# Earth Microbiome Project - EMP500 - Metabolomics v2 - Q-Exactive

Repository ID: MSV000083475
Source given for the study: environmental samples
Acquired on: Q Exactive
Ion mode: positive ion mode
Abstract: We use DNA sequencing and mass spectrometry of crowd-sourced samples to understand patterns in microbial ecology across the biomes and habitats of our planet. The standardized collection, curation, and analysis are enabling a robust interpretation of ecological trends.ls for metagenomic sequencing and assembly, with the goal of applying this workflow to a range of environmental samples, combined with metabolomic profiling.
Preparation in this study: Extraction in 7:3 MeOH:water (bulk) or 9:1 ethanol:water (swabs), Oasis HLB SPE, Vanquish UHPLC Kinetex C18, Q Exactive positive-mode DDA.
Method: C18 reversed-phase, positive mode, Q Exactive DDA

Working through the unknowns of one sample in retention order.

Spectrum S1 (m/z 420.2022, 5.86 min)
	105.0335|12% (C7H5O+)
	149.0597|100% (C9H9O2+)
Annotation: [M+NH4]+ of C22H26O7; best candidate, uncertain: 2-[2-[2-(2-benzoyloxyethoxy)ethoxy]ethoxy]ethyl benzoate, O=C(OCCOCCOCCOCCOC(=O)c1ccccc1)c1ccccc1. Likely class: Benzene and substituted derivatives. This scan alone may not settle the call.
Chance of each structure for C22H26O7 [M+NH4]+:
69% 2-[2-[2-(2-benzoyloxyethoxy)ethoxy]ethoxy]ethyl benzoate, O=C(OCCOCCOCCOCCOC(=O)c1ccccc1)c1ccccc1
31% other

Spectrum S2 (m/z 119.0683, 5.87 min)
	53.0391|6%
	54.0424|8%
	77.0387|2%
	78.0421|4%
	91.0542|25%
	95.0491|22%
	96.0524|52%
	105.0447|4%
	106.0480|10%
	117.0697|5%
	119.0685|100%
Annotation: Best ion formula, uncertain: C8H8N+. What was isolated is the M+1 isotope of that ion.

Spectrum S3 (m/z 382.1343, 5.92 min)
	71.0858|16% (C5H11+)
	89.0598|37% (C4H9O2+)
	105.0330|8% (C7H5O+)
	123.0424|11%
	133.0851|11% (C6H13O3+)
	149.0599|20% (C9H9O2+)
	209.0652|7% (C7H13O7+ loss of C7H11NO4)
	365.2904|10%
	382.1334|100% (C14H24NO11+ precursor)
Annotation: Best ion formula, uncertain: C14H24NO11+.

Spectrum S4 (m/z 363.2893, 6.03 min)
	69.0703|42% (C5H9+)
	81.0699|22% (C6H9+)
	93.0699|24% (C7H9+)
	95.0857|57% (C7H11+)
	99.0440|29% (C5H7O2+)
	107.0854|29% (C8H11+)
	109.1013|22% (C8H13+)
	121.1009|56% (C9H13+)
	125.0600|27% (C7H9O2+)
	133.1013|24% (C10H13+)
	135.1168|28% (C10H15+)
	145.1010|22% (C11H13+)
	175.1482|26% (C13H19+ loss of C10H20O3)
	209.1174|100% (C12H17O3+ loss of C11H22)
Annotation: Best ion formula, uncertain: C23H39O3+. This scan alone may not settle the call.

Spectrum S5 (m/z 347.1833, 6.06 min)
	55.0546|7% (C4H7+)
	69.0703|8% (C5H9+)
	81.0702|18% (C6H9+)
	93.0702|9% (C7H9+)
	95.0857|18% (C7H11+)
	107.0853|11% (C8H11+)
	109.1011|11% (C8H13+)
	133.1016|7% (C10H13+)
	135.1164|9% (C10H15+)
	149.1324|7% (C11H17+ loss of C7H11NaO5)
	161.1324|7% (C12H17+ loss of C6H11NaO5)
	192.1620|7%
	329.2476|8%
	347.1824|100% (C18H28NaO5+ precursor)
Annotation: Best ion formula, uncertain: C18H28NaO5+. This ion alone may not settle the call.

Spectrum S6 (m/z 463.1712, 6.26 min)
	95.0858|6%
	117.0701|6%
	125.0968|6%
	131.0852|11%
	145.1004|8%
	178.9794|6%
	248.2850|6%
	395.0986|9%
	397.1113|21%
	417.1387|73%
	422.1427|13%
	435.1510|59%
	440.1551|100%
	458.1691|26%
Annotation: Small ions: 131.0852 C10H11+, 117.0701 C9H9+, 95.0858 C7H11+.

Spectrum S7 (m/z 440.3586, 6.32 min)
	57.0704|20% (C4H9+)
	71.0858|25% (C5H11+)
	73.0650|6% (C4H9O+)
	83.0857|5% (C6H11+)
	85.1013|28% (C6H13+)
	87.0443|5% (C4H7O2+)
	89.0597|100% (C4H9O2+)
	99.1169|5% (C7H15+)
	133.0859|48% (C6H13O3+)
	141.1636|4%
	177.1124|14% (C8H17O4+)
	229.2164|7% (C14H29O2+)
	283.1744|9% (C12H27O7+ loss of C10H23N)
	423.3286|12%
Annotation: Tentatively CCCCCCCCCCOCCOCCOCCOCCOCCOCCO or a related isomer (C22H46O7, [M+NH4]+). Likely class: Organooxygen compounds.
Chance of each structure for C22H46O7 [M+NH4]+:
64% CCCCCCCCCCOCCOCCOCCOCCOCCOCCO
6% CC(C)CCCCCCCOCCOCCOCCOCCOCCOCCO
30% other

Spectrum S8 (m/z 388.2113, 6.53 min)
	60.0448|50% (C2H6NO+)
	88.0393|14% (C3H6NO2+)
	106.0498|100% (C3H8NO3+)
	163.0753|4% (C10H11O2+)
	370.2962|3%
Annotation: Best ion formula, uncertain: C22H30NO5+. Likely class: Carboxylic acids and derivatives.

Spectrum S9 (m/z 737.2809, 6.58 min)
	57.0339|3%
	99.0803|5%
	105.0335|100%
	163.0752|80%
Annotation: Candidate ion formulas, none certain: C39H45O14+ 0.64; C27H49N2O21+ 0.15. The first would be C39H44O14 as [M+H]+. If C39H45O14+: peaks explained: 163.0752 C10H11O2+, 105.0335 C7H5O+, 99.0803 C6H11O+.

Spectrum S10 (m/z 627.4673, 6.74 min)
	57.0703|42% (C4H9+)
	69.0701|6% (C5H9+)
	71.0857|35% (C5H11+)
	73.0650|7% (C4H9O+)
	85.1012|24% (C6H13+)
	87.0441|9% (C4H7O2+)
	89.0596|100% (C4H9O2+)
	97.1010|5% (C7H13+)
	99.1168|4%
	111.1167|6% (C8H15+)
	117.0906|8% (C6H13O2+)
	133.0857|49% (C6H13O3+)
	177.1121|12% (C8H17O4+)
	241.2157|5% (C15H29O2+)
Annotation: Tentatively CCCCCCCCCCCCOCCOCCOCCOCCOCCOCCOCCOCCOCCOCCO or a related isomer (C32H66O11, [M+H]+). Likely class: Organooxygen compounds.
Chance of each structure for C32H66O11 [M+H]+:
50% CCCCCCCCCCCCOCCOCCOCCOCCOCCOCCOCCOCCOCCOCCO
5% CC(C)CC(C)CC(CC(C)C)OCCOCCOCCOCCOCCOCCOCCOCCOCCOCCO
45% other

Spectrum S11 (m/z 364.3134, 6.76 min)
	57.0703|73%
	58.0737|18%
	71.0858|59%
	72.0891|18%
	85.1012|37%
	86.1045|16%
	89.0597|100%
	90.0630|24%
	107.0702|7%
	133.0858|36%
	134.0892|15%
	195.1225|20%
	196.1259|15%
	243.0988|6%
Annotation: Likely 3,6,9,12-Tetraoxatetracosan-1-ol, CCCCCCCCCCCCOCCOCCOCCOCCO or a close isomer (C20H42O5, [M+H]+). Likely class: Organooxygen compounds. What was isolated is the M+1 isotope of that ion.

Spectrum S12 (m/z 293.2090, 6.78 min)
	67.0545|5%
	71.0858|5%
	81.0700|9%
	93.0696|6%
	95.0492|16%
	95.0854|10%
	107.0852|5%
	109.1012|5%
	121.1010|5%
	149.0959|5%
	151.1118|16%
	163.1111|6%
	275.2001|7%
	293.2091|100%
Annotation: Small ions: 121.1010 C9H13+, 109.1012 C8H13+, 107.0852 C8H11+, 95.0854 C7H11+, 93.0696 C7H9+, 81.0700 C6H9+, 71.0858 C5H11+, 67.0545 C5H7+.

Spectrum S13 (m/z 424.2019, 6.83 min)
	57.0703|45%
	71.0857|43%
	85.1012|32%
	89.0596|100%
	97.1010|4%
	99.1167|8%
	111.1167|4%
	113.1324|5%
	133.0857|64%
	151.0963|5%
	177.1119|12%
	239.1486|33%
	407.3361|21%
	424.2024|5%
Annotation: Small ions: 133.0857 C6H13O3+, 99.1167 C7H15+, 89.0596 C4H9O2+, 85.1012 C6H13+, 71.0857 C5H11+, 57.0703 C4H9+. Often a marker: 133.0857 (polyethylene glycol unit), 89.0596 (polyethylene glycol unit); isomers are possible.

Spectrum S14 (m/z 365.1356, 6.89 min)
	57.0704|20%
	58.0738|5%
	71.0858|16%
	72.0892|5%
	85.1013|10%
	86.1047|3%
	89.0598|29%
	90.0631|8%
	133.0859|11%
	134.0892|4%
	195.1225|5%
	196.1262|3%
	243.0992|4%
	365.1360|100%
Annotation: Small ions: 133.0859 C6H13O3+, 89.0598 C4H9O2+, 85.1013 C6H13+, 71.0858 C5H11+, 57.0704 C4H9+. Often a marker: 133.0859 (polyethylene glycol unit), 89.0598 (polyethylene glycol unit); isomers are possible. Candidate ion formulas, none certain: C15H26O8P+ 0.44; C20H22NaO5+ 0.14.

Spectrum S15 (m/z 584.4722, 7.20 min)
	57.0703|51% (C4H9+)
	69.0702|6% (C5H9+)
	71.0858|61% (C5H11+)
	73.0650|5% (C4H9O+)
	85.1012|39% (C6H13+)
	87.0441|11% (C4H7O2+)
	89.0597|100% (C4H9O2+)
	99.1168|4% (C7H15+)
	103.0389|33% (C4H7O3+)
	103.0750|5% (C5H11O2+)
	117.0908|5% (C6H13O2+)
	133.0858|59% (C6H13O3+)
	177.1118|15% (C8H17O4+)
	371.2281|5% (C16H35O9+)
Annotation: Tentatively CCCCCCCCCCCCCCOCCOCCOCCOCCOCCOCCOCCOCCO or a related isomer (C30H62O9, [M+NH4]+). Likely class: Organooxygen compounds.
Chance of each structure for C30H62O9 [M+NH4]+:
51% CCCCCCCCCCCCCCOCCOCCOCCOCCOCCOCCOCCOCCO
49% other

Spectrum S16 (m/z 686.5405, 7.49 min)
	57.0703|36% (C4H9+)
	69.0701|4% (C5H9+)
	71.0858|45% (C5H11+)
	73.0650|7% (C4H9O+)
	83.0854|6% (C6H11+)
	85.1012|38% (C6H13+)
	87.0442|9% (C4H7O2+)
	89.0597|100% (C4H9O2+)
	97.1013|4%
	99.1168|6% (C7H15+)
	117.0910|7% (C6H13O2+)
	133.0859|53% (C6H13O3+)
	177.1115|22% (C8H17O4+)
	221.1383|4%
Annotation: Tentatively CCCCCCCCCCCCCCCOCCOCCOCCOCCOCCOCCOCCOCCOCCOCCO or a related isomer (C35H72O11, [M+NH4]+). Likely class: Organooxygen compounds.
Chance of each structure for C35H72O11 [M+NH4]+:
31% CCCCCCCCCCCCCCCOCCOCCOCCOCCOCCOCCOCCOCCOCCOCCO
69% other

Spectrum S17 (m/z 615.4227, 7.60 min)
	57.0703|12% (C4H9+)
	58.9821|4%
	71.0856|8% (C5H11+)
	81.9292|4%
	89.0596|18%
	89.9487|4%
	113.1310|4%
	133.0856|16%
	221.9587|5%
	356.3110|5%
	538.1731|4%
	562.1478|5%
	565.9174|5%
	615.4232|100% (C35H60NaO7+ precursor)
Annotation: Ion C35H60NaO7+, likely [M+Na]+ of C35H60O7; structure open. This scan alone may not settle the call.

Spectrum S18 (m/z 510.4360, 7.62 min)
	57.0703|58% (C4H9+)
	71.0858|69% (C5H11+)
	73.0651|4%
	83.0857|6% (C6H11+)
	85.1012|52% (C6H13+)
	89.0597|100%
	97.1011|6% (C7H13+)
	99.1166|6% (C7H15+)
	103.0392|5% (C4H7O3+)
	133.0857|61%
	177.1120|16%
	239.1489|4% (C10H23O6+)
	283.1749|23% (C12H27O7+)
	493.4108|11% (C27H57O7+ loss of NH3)
Annotation: Tentatively CCCCCCCCCCCCCCCOCCOCCOCCOCCOCCOCCO or a related isomer (C27H56O7, [M+NH4]+). Likely class: Organooxygen compounds.
Chance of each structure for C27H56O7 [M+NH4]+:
36% CCCCCCCCCCCCCCCOCCOCCOCCOCCOCCOCCO
5% CCCCCCCCCCCCOCCOCCOCCOCCOCCOCCOC(C)C
59% other

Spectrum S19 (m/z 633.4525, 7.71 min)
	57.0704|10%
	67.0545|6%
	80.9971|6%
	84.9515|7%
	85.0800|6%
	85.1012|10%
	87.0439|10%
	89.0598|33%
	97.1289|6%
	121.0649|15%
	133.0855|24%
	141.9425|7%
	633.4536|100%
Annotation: Small ions: 133.0855 C6H13O3+, 121.0649 C8H9O+, 89.0598 C4H9O2+, 87.0439 C4H7O2+, 85.1012 C6H13+, 67.0545 C5H7+, 57.0704 C4H9+. Often a marker: 133.0855 (polyethylene glycol unit), 89.0598 (polyethylene glycol unit); isomers are possible.

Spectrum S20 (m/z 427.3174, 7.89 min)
	57.0703|29% (C4H9+)
	69.0701|33% (C5H9+)
	71.0857|32% (C5H11+)
	81.0700|40% (C6H9+)
	83.0857|23% (C6H11+)
	95.0854|52% (C7H11+)
	97.1012|26% (C7H13+)
	107.0855|40% (C8H11+)
	109.1014|32% (C8H13+)
	175.1115|23% (C12H15O+)
	340.2755|40% (C24H36O+•)
	381.3146|100%
	409.3072|27% (C26H42NaO2+ loss of H2O)
	409.3559|37%
Annotation: Best ion formula, uncertain: C26H44NaO3+. This ion alone may not settle the call.

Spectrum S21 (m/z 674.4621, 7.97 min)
	83.0492|11% (C5H7O+)
	101.0593|6% (C5H9O2+)
	107.0490|15% (C7H7O+ hydroxybenzyl)
	149.0594|12% (C9H9O2+)
	161.0805|7% (C7H13O4+)
	163.1114|31% (C11H15O+)
	219.1741|15% (C15H23O+)
	267.1223|100% (C14H19O5+)
	323.1849|90% (C18H27O5+)
	415.1748|24%
	433.1854|18% (C23H29O8+)
	471.2372|20%
	489.2485|8% (C27H37O8+ loss of C12H27N)
	527.2985|15%
Annotation: Likely CC(C)(C)c1cc(CCC(=O)OCC(CO)(CO)COC(=O)CCc2cc(C(C)(C)C)c(O)c(C(C)(C)C)c2)cc(C(C)(C)C)c1O (C39H60O8, [M+NH4]+). Likely class: Benzene and substituted derivatives.
Chance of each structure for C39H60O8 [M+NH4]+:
77% CC(C)(C)c1cc(CCC(=O)OCC(CO)(CO)COC(=O)CCc2cc(C(C)(C)C)c(O)c(C(C)(C)C)c2)cc(C(C)(C)C)c1O
23% other

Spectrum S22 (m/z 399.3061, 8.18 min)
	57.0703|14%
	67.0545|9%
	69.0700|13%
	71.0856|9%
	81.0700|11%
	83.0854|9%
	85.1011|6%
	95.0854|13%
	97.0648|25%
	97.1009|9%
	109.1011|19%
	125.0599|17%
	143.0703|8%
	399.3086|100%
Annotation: Small ions: 143.0703 C7H11O3+, 125.0599 C7H9O2+, 109.1011 C8H13+, 97.1009 C7H13+, 97.0648 C6H9O+, 95.0854 C7H11+, 85.1011 C6H13+, 83.0854 C6H11+, 81.0700 C6H9+, 71.0856 C5H11+, 69.0700 C5H9+, 67.0545 C5H7+, 57.0703 C4H9+.

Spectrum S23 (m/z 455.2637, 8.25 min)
	95.0854|14% (C7H11+)
	109.1009|11% (C8H13+)
	151.0755|12% (C9H11O2+)
	177.0544|83% (C10H9O3+)
	179.0703|33% (C10H11O3+)
	195.0645|17% (C10H11O4+)
	205.0494|27% (C11H9O4+)
	207.0649|21% (C11H11O4+)
	223.0600|100% (C11H11O5+)
	241.0708|14% (C11H13O6+)
	251.0548|90%
	269.0654|43% (C12H13O7+ loss of C12H26O)
	279.1228|15% (C15H19O5+ loss of C9H20O3)
	437.3411|36%
Annotation: Best ion formula, uncertain: C24H39O8+.

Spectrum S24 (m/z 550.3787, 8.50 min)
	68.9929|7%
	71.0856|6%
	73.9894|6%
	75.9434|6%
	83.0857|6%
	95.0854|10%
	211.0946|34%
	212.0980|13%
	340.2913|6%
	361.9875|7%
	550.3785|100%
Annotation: Small ions: 95.0854 C7H11+, 83.0857 C6H11+, 71.0856 C5H11+.

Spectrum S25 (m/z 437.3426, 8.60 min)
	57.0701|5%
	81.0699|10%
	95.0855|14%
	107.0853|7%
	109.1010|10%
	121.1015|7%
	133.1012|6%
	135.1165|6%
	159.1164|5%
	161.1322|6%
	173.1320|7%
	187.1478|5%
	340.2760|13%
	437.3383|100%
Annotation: Small ions: 173.1320 C13H17+, 161.1322 C12H17+, 159.1164 C12H15+, 135.1165 C10H15+, 133.1012 C10H13+, 121.1015 C9H13+, 109.1010 C8H13+, 107.0853 C8H11+, 95.0855 C7H11+, 81.0699 C6H9+, 57.0701 C4H9+. Candidate ion formulas, none certain: C30H45O2+ 0.32. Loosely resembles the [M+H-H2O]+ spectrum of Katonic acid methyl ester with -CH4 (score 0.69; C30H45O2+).

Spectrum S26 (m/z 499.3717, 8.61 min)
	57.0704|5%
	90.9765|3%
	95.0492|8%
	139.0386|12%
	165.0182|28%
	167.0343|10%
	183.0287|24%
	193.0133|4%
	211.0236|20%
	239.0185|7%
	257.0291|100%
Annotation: Small ions: 139.0386 C7H7O3+, 95.0492 C6H7O+, 57.0704 C4H9+.

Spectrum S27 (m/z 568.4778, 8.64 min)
	57.0703|24% (C4H9+)
	60.0561|9%
	71.0858|32% (C5H11+)
	85.1011|20% (C6H13+)
	89.0597|100%
	107.0706|6% (C4H11O3+)
	128.0154|7%
	128.0926|8%
	133.0860|53%
	177.1114|12%
	327.2026|9%
Annotation: Tentatively CCCCCCCCCCCCCCCCOCCOCCOCCOCCOCCOCCOCCO or a related isomer (C30H62O8, [M+NH4]+). Likely class: Organooxygen compounds.
Chance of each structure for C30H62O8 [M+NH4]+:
64% CCCCCCCCCCCCCCCCOCCOCCOCCOCCOCCOCCOCCO
36% other

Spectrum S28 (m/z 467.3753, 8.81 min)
	57.0704|29% (C4H9+)
	67.0545|55% (C5H7+)
	71.0857|28% (C5H11+)
	81.0701|29% (C6H9+)
	83.0856|17% (C6H11+)
	85.1012|16% (C6H13+)
	95.0854|28% (C7H11+)
	97.1012|13% (C7H13+)
	109.1011|100% (C8H13+)
	123.1168|11% (C9H15+)
	137.1323|10% (C10H17+)
	173.1171|23% (C9H17O3+)
	193.1216|9% (C12H17O2+)
	467.3716|98% (C28H51O5+ precursor)
Annotation: Best ion formula, uncertain: C28H51O5+.

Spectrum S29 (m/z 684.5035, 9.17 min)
	55.0546|16% (C4H7+)
	67.0544|33% (C5H7+)
	81.0699|14% (C6H9+)
	83.0854|29% (C6H11+)
	95.0854|67% (C7H11+)
	97.1013|47% (C7H13+)
	109.1010|35% (C8H13+)
	125.0961|48% (C8H13O+)
	189.1122|41% (C9H17O4+)
	213.1117|25% (C11H17O4+)
	227.1278|100% (C12H19O4+)
	385.2197|36%
	479.3727|20% (C29H51O5+)
	509.3790|14%
Annotation: Best ion formula, uncertain: C38H70NO9+.
